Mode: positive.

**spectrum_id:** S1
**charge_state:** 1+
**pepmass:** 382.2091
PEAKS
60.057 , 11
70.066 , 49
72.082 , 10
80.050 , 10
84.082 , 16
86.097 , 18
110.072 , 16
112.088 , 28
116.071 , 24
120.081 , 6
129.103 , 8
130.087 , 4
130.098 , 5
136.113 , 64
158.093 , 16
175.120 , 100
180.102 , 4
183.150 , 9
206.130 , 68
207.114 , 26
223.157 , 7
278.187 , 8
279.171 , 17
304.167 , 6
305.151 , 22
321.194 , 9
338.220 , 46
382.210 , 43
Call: Ion formula probably C17H28N5O5+. This spectrum alone may not be enough to confirm it. Estimated probability 0.55. It comes off at 10.7 min.
Candidates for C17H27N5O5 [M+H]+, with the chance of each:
- CC(=O)N1CCCC1C(=O)NC(C)C(=O)NCC(=O)N1CCCC1C(N)=O (in silico): 0.10
- none of these: 0.90
Peak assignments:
- 70.066: C4H8N+
- 72.082: C4H10N+
- 80.050: C5H6N+
- 84.082: C5H10N+
- 86.097: C5H12N+
- 110.072: C5H8N3+
- 112.088: C5H10N3+
- 116.071: C5H10NO2+
- 120.081: C8H10N+
- 129.103: C6H13N2O+
- 130.087: C6H12NO2+
- 130.098: C5H12N3O+
- 136.113: C9H14N+
- 158.093: C6H12N3O2+
- 175.120: C6H15N4O2+
- 180.102: C10H14NO2+
- 183.150: C10H19N2O+
- 206.130: C11H16N3O+
- 207.114: C11H15N2O2+
- 223.157: C11H19N4O+
- 278.187: C15H24N3O2+
- 279.171: C15H23N2O3+
- 304.167: C16H22N3O3+ (loss of CH6N2O2)
- 305.151: C16H21N2O4+ (loss of CH7N3O)
- 321.194: C16H25N4O3+ (loss of CH3NO2)
- 338.220: C16H28N5O3+ (loss of CO2)
- 382.210: C17H28N5O5+ (precursor)

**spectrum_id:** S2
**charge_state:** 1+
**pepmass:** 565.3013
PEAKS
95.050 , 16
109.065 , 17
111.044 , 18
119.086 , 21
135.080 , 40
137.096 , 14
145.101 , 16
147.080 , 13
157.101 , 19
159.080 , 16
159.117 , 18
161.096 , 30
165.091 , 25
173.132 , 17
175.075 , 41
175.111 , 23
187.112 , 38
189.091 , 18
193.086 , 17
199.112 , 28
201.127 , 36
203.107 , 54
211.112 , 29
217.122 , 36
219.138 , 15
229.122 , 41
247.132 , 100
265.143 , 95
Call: By mass alone: 119.086 C9H11+. No formula scored well. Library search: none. It comes off at 10.7 min.

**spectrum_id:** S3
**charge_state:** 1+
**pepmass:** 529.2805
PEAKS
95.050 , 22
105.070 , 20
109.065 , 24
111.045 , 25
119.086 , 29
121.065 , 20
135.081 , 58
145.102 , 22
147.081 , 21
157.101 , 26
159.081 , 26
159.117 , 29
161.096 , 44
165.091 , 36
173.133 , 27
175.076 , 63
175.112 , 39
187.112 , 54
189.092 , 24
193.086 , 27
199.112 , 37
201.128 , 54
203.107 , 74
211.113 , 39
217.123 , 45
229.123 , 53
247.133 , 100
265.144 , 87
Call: The ion at 265.144 would be the monomer if this is a proton-bound dimer. By mass alone: 173.133 C13H17+, 159.117 C12H15+, 145.102 C11H13+, 119.086 C9H11+, 109.065 C7H9O+, 105.070 C8H9+, 95.050 C6H7O+. No formula scored well. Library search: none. It comes off at 10.7 min.

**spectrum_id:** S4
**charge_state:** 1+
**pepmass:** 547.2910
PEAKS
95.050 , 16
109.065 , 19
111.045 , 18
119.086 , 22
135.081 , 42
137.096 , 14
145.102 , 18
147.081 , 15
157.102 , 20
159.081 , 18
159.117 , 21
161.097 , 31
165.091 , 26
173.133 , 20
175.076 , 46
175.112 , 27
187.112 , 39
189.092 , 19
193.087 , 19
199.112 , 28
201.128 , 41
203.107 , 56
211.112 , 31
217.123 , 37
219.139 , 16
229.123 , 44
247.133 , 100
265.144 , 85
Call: By mass alone: 173.133 C13H17+, 159.117 C12H15+, 157.102 C12H13+, 145.102 C11H13+, 119.086 C9H11+, 109.065 C7H9O+, 95.050 C6H7O+. No formula scored well. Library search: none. It comes off at 10.7 min.

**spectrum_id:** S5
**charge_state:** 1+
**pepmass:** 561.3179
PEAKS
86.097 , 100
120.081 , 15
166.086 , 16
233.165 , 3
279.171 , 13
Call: By mass alone: 120.081 C8H10N+, 86.097 C5H12N+. Often a marker: 120.081 (phenylalanine immonium), 86.097 (leucine or isoleucine immonium); isomers are possible. Tentative formulas, best first: C30H45N2O8+ (95% of fragment height). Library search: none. It comes off at 10.7 min.

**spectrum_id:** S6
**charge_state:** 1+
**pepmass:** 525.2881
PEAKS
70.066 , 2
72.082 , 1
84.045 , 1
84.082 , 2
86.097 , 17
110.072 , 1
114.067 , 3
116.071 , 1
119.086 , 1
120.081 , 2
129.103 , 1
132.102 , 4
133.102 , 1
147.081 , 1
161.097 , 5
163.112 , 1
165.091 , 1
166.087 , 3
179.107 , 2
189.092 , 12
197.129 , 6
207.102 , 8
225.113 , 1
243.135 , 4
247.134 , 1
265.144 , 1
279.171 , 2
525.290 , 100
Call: By mass alone: 120.081 C8H10N+, 119.086 C9H11+, 116.071 C5H10NO2+, 114.067 C4H8N3O+, 86.097 C5H12N+, 84.082 C5H10N+, 84.045 C4H6NO+, 72.082 C4H10N+, 70.066 C4H8N+. Often a marker: 86.097 (leucine or isoleucine immonium); isomers are possible. No formula scored well. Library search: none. It comes off at 10.8 min.

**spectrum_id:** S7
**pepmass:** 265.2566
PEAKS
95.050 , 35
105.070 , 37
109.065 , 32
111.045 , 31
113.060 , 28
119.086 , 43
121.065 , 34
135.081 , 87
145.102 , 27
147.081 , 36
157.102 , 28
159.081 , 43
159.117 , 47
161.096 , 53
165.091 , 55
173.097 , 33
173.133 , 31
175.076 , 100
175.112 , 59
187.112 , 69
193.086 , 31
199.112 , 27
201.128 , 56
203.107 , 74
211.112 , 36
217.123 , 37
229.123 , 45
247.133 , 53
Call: No formula scored well. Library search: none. It comes off at 10.8 min.

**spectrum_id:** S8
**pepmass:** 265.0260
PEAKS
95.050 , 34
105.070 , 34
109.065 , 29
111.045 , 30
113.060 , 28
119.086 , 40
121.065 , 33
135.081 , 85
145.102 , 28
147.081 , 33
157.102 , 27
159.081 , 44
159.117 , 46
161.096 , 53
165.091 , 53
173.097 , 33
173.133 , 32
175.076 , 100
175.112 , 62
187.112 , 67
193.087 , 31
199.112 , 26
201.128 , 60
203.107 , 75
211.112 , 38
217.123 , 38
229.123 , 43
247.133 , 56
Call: By mass alone: 105.070 C8H9+, 95.050 C6H7O+. No formula scored well. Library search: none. It comes off at 10.8 min.

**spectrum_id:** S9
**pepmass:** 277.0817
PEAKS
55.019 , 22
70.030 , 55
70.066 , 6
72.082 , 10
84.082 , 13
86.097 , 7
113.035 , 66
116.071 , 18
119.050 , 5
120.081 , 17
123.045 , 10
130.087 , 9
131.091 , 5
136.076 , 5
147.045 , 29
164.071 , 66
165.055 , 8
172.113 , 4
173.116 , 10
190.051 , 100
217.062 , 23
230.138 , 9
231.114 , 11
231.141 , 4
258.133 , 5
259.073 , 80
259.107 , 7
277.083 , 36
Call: Reads as metal adduct ion. Estimated probability 0.50. It comes off at 10.8 min.

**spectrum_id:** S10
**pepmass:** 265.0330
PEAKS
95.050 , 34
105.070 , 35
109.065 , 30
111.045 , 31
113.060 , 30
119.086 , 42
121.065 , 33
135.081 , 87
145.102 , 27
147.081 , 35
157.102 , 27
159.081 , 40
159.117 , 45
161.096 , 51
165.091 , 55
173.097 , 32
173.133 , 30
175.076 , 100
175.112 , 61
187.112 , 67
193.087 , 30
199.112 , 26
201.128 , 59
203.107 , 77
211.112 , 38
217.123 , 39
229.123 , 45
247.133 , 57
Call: By mass alone: 109.065 C7H9O+, 95.050 C6H7O+. No formula scored well. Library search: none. It comes off at 10.8 min.

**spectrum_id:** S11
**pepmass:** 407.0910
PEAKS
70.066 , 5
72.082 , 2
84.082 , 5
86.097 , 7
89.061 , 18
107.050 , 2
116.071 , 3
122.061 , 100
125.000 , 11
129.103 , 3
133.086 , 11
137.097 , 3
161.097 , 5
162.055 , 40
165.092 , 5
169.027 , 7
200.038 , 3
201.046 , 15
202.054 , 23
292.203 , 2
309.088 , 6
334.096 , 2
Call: By mass alone: 89.061 C4H9O2+, 86.097 C5H12N+. Often a marker: 89.061 (polyethylene glycol unit); isomers are possible. No formula scored well. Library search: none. It comes off at 10.8 min.

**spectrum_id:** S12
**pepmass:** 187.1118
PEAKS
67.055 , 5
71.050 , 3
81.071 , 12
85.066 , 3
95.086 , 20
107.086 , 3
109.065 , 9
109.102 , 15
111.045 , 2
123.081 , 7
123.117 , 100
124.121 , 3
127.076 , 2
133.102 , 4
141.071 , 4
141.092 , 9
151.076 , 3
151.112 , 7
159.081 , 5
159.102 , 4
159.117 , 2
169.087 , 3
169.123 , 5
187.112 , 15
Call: Ion C13H15O+, likely [M+H]+ of C13H14O; structure open. It comes off at 10.8 min.

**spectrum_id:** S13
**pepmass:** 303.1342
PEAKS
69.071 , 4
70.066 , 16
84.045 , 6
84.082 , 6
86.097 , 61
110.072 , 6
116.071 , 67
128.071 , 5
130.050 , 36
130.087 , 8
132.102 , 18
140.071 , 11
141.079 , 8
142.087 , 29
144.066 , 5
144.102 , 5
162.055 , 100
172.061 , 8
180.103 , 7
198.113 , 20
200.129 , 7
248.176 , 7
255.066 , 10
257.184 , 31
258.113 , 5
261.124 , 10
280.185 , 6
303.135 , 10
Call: Ion C16H19N2O4+, likely [M+H]+ of C16H18N2O4; structure open. A better scan would help confirm this. Estimated probability 0.75. It comes off at 10.8 min.
Peak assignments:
- 69.071: C5H9+
- 70.066: C4H8N+
- 84.045: C4H6NO+
- 84.082: C5H10N+
- 86.097: C5H12N+
- 116.071: C5H10NO2+
- 128.071: C6H10NO2+
- 130.050: C5H8NO3+
- 130.087: C6H12NO2+
- 132.102: C6H14NO2+
- 140.071: C7H10NO2+
- 142.087: C7H12NO2+
- 144.066: C6H10NO3+
- 144.102: C7H14NO2+
- 162.055: C9H8NO2+
- 172.061: C7H10NO4+
- 180.103: C10H14NO2+
- 198.113: C10H16NO3+
- 258.113: C15H16NO3+ (loss of CH3NO)
- 261.124: C14H17N2O3+ (loss of C2H2O)
- 303.135: C16H19N2O4+ (precursor)

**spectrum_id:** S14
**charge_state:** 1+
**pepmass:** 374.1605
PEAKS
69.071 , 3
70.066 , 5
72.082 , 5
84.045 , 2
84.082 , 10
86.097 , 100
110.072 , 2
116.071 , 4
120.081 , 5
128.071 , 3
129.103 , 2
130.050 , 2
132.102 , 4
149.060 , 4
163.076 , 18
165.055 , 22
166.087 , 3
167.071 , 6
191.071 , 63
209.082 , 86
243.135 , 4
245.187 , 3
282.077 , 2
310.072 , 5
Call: Ion formula probably C20H24NO6+. Estimated probability 0.90. It comes off at 10.8 min.
Peak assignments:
- 70.066: C4H8N+
- 72.082: C4H10N+
- 84.082: C5H10N+
- 86.097: C5H12N+
- 116.071: C5H10NO2+
- 120.081: C8H10N+
- 149.060: C9H9O2+
- 163.076: C10H11O2+
- 165.055: C9H9O3+
- 167.071: C9H11O3+
- 191.071: C11H11O3+
- 209.082: C11H13O4+

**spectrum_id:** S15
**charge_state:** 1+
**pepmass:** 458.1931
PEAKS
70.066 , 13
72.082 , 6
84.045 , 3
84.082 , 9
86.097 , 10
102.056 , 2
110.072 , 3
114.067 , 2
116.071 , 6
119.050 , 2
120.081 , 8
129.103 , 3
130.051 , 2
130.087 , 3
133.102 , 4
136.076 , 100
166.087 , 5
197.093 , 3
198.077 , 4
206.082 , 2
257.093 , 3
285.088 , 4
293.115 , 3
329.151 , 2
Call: Ion C23H28N3O7+, likely [M+H]+ of C23H27N3O7; structure open. Estimated probability 0.83. It comes off at 10.9 min.
Candidates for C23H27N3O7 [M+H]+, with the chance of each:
- Tyr-Glu-Phe, NC(Cc1ccc(O)cc1)C(=O)NC(CCC(=O)O)C(=O)NC(Cc1ccccc1)C(=O)O: 0.16
- Tyr-Phe-Glu, NC(Cc1ccc(O)cc1)C(=O)NC(Cc1ccccc1)C(=O)NC(CCC(=O)O)C(=O)O: 0.13
- Glu-Tyr-Phe, NC(CCC(=O)O)C(=O)NC(Cc1ccc(O)cc1)C(=O)NC(Cc1ccccc1)C(=O)O: 0.09
- none of these: 0.62
Peak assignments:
- 70.066: C4H8N+
- 72.082: C4H10N+
- 84.082: C5H10N+
- 86.097: C5H12N+
- 116.071: C5H10NO2+
- 120.081: C8H10N+
- 133.102: C10H13+
- 136.076: C8H10NO+
- 166.087: C9H12NO2+

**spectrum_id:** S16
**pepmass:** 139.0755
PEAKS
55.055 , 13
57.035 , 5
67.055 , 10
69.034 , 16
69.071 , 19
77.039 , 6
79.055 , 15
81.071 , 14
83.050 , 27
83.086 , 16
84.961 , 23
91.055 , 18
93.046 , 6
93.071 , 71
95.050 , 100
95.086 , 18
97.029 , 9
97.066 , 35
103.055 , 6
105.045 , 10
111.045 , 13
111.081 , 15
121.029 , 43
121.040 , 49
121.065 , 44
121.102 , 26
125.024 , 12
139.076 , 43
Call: Ion C8H11O2+, likely [M+H]+ of C8H10O2; structure open. Estimated probability 0.74. It comes off at 10.9 min.
Candidates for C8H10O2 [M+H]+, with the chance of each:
- 2-Phenoxyethanol, OCCOc1ccccc1: 0.06
- 4-Hydroxyphenylethanol, OCCc1ccc(O)cc1: 0.06
- none of these: 0.88
Peak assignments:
- 55.055: C4H7+ (loss of C4H4O2)
- 57.035: C3H5O+ (loss of C5H6O)
- 67.055: C5H7+ (loss of C3H4O2)
- 69.034: C4H5O+ (loss of C4H6O)
- 69.071: C5H9+ (loss of C3H2O2)
- 77.039: C6H5+ (loss of C2H6O2)
- 79.055: C6H7+ (loss of C2H4O2)
- 81.071: C6H9+ (loss of C2H2O2)
- 83.050: C5H7O+ (loss of C3H4O)
- 83.086: C6H11+ (loss of C2O2)
- 91.055: C7H7+ (loss of CH4O2)
- 93.071: C7H9+ (loss of CH2O2)
- 95.050: C6H7O+ (loss of C2H4O)
- 95.086: C7H11+ (loss of CO2)
- 97.029: C5H5O2+ (loss of C3H6)
- 97.066: C6H9O+ (loss of C2H2O)
- 103.055: C8H7+ (loss of 2 H2O)
- 111.045: C6H7O2+ (loss of C2H4)
- 111.081: C7H11O+ (loss of CO)
- 121.065: C8H9O+ (loss of H2O)
- 139.076: C8H11O2+ (precursor)

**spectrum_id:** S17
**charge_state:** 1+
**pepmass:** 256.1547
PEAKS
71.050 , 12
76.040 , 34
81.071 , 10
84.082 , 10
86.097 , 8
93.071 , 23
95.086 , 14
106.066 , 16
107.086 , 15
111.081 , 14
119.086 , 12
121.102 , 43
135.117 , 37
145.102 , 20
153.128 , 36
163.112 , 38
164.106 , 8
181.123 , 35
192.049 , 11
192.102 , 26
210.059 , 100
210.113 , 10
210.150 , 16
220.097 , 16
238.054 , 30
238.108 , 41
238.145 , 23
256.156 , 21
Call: Composition C13H22NO4+; not identified further. Likely class: Carboxylic acids and derivatives. Estimated probability 0.94. It comes off at 10.9 min.
Peak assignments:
- 71.050: C4H7O+
- 76.040: C2H6NO2+
- 81.071: C6H9+
- 84.082: C5H10N+
- 86.097: C5H12N+
- 93.071: C7H9+
- 95.086: C7H11+
- 106.066: C7H8N+
- 107.086: C8H11+
- 111.081: C7H11O+
- 119.086: C9H11+
- 121.102: C9H13+
- 135.117: C10H15+
- 145.102: C11H13+
- 153.128: C10H17O+
- 163.112: C11H15O+ (loss of C2H7NO3)
- 181.123: C11H17O2+ (loss of C2H5NO2)
- 210.150: C12H20NO2+ (loss of CH2O2)
- 238.145: C13H20NO3+ (loss of H2O)
- 256.156: C13H22NO4+ (precursor)

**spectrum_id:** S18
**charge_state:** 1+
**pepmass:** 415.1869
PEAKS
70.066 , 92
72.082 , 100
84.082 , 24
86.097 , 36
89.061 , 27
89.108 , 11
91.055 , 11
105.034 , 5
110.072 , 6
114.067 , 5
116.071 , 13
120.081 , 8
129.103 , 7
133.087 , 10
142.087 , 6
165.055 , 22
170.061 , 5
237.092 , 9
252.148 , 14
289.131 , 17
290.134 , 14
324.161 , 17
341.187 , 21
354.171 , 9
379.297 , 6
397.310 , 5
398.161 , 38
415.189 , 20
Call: Ion formula probably C22H27N2O6+. A better scan would help confirm this. Estimated probability 0.61. It comes off at 10.9 min.
Candidates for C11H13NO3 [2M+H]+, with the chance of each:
- N-acetylphenylalanine, CC(=O)NC(Cc1ccccc1)C(=O)O: 0.30
- none of these: 0.70
Peak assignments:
- 70.066: C4H8N+
- 72.082: C4H10N+
- 84.082: C5H10N+
- 86.097: C5H12N+
- 89.108: C4H13N2+
- 91.055: C7H7+
- 105.034: C7H5O+
- 116.071: C5H10NO2+
- 120.081: C8H10N+
- 129.103: C6H13N2O+
- 142.087: C7H12NO2+
- 165.055: C9H9O3+
- 170.061: C11H8NO+
- 237.092: C16H13O2+
- 252.148: C13H20N2O3+•
- 324.161: C20H22NO3+ (loss of C2H5NO3)
- 341.187: C20H25N2O3+ (loss of C2H2O3)
- 354.171: C21H24NO4+ (loss of CH3NO2)
- 398.161: C22H24NO6+ (loss of NH3)
- 415.189: C22H27N2O6+ (precursor)

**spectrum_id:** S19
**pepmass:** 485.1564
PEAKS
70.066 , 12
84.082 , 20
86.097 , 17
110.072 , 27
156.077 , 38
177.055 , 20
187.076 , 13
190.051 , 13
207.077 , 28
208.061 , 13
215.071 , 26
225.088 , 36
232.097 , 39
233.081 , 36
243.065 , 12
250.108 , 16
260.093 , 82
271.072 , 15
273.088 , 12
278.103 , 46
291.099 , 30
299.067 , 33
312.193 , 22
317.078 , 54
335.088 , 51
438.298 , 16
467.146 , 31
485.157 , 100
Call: Neutral losses: H2O to 467.146. By mass alone: 156.077 C6H10N3O2+, 110.072 C5H8N3+, 86.097 C5H12N+, 84.082 C5H10N+, 70.066 C4H8N+. Often a marker: 110.072 (histidine immonium), 86.097 (leucine or isoleucine immonium), 84.082 (lysine or pipecolate immonium); isomers are possible. No formula scored well. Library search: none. It comes off at 10.9 min.

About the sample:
Species: Mus musculus
Acquired on: Q-Exactive
Study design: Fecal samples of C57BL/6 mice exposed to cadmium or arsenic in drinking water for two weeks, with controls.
Method: nanoLC Q-Exactive positive DDA
Material: feces
Time: 2 weeks exposure
Strain: C57BL/6
Medium: drinking water
Data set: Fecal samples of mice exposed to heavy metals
